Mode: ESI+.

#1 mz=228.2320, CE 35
mz[228.2323]=100 <C14H30NO+ (precursor)>
mz[58.0659]=22 <C3H8N+>
mz[95.0861]=17 <C7H11+>
mz[109.1020]=16 <C8H13+>
mz[81.0703]=11 <C6H9+>
mz[110.1050]=10
mz[210.1139]=10
mz[117.8442]=10
mz[94.1297]=9
mz[69.0709]=9 <C5H9+>
-> Best ion formula, uncertain: C14H30NO+. The spectrum may be mixed. RT 1612 s.

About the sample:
Species: Mus musculus
MS platform: Thermo Q Exactive Orbitrap
Sample: material: primary NK cells from spleen; treatment: IL-2 and IL-15 stimulation
Data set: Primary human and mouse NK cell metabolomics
